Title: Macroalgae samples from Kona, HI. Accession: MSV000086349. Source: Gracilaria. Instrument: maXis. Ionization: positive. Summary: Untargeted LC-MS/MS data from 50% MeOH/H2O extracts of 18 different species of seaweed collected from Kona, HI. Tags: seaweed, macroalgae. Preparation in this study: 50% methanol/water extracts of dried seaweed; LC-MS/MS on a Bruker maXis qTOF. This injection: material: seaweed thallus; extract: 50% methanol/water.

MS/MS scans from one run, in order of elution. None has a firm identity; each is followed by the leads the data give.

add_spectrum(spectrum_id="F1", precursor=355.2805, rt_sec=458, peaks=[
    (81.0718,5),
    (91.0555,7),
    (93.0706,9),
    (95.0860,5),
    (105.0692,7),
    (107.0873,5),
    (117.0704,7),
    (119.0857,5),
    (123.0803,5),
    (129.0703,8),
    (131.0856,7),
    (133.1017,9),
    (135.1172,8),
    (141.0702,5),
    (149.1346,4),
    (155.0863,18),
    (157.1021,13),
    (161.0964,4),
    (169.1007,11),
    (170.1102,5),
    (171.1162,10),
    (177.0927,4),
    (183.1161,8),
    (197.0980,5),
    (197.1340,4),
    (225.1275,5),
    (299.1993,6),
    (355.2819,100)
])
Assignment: Low-mass fragments fit 155.0863 C12H11+, 141.0702 C11H9+, 135.1172 C10H15+, 133.1017 C10H13+, 131.0856 C10H11+, 129.0703 C10H9+, 119.0857 C9H11+, 117.0704 C9H9+, 95.0860 C7H11+, 93.0706 C7H9+.

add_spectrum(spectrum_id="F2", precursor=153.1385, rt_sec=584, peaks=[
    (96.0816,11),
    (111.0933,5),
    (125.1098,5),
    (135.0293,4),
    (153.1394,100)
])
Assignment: Ion formula C9H17N2+; adduct and structure open.

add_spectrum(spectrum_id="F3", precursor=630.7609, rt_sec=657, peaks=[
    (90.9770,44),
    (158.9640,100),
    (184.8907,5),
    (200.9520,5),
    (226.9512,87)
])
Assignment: Likely inorganic or metal-containing ion.

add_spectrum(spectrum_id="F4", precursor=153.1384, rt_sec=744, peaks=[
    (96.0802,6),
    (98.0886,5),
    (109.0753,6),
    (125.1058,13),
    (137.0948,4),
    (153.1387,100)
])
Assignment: Ion formula C9H17N2+; adduct and structure open.
